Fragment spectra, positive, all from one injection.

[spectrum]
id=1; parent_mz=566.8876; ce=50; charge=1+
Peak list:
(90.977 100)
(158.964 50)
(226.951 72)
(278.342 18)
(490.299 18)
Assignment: Reads as inorganic or metal-containing ion. (p = 0.80). Elutes at 523 s.

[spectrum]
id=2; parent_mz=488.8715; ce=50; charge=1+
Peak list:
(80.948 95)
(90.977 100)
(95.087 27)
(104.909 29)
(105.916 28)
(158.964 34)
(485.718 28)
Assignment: Reads as inorganic or metal-containing ion. (p = 0.80). Elutes at 523 s.

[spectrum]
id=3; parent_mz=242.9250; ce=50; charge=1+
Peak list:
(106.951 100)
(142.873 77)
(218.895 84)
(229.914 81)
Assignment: Reads as inorganic or metal-containing ion. (p = 0.65). Elutes at 523 s.

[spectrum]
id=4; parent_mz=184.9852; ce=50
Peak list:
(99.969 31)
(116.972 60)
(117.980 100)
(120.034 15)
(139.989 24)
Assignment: Reads as inorganic or metal-containing ion. (p = 0.65). Elutes at 523 s.

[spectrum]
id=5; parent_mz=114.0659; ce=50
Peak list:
(44.049 100) "C2H6N+"
(72.081 17)
(86.060 6)
(114.066 98) "C4H8N3O+ precursor"
Assignment: [M+H]+ of C4H7N3O, probably Creatinine, CN1CC(=O)NC1=N. (p = 0.87). Elutes at 523 s.
Ranked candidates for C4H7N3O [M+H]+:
- Creatinine, CN1CC(=O)NC1=N: 0.87
- something else: 0.13

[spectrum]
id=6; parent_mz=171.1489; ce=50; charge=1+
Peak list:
(46.065 100) "C2H8N+"
(55.054 44) "C4H7+"
(72.044 88) "C3H6NO+"
(73.105 28)
(89.071 94) "C3H9N2O+"
(105.966 30)
(171.149 65) "C9H19N2O+ precursor"
Assignment: [M+H]+ of C9H18N2O, probably 3-Cyclohexyl-1,1-dimethylurea, CN(C)C(=O)NC1CCCCC1. (p = 0.90). Elutes at 523 s.
Ranked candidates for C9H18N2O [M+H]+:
- 3-Cyclohexyl-1,1-dimethylurea, CN(C)C(=O)NC1CCCCC1: 0.90
- something else: 0.10

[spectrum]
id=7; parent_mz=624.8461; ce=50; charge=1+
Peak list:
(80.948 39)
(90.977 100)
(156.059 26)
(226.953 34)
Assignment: Reads as inorganic or metal-containing ion. (p = 0.80). Elutes at 523 s.

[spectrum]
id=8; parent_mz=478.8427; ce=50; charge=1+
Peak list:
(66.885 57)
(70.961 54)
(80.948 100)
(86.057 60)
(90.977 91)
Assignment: Reads as inorganic or metal-containing ion. (p = 0.65). Elutes at 523 s.

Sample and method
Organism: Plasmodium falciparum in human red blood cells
MS platform: Thermo Orbitrap Exploris 240
Time: 12 h
Material: red blood cells
Strain: PfD7-GFP
Dose: 41 µM
Health: infected
Run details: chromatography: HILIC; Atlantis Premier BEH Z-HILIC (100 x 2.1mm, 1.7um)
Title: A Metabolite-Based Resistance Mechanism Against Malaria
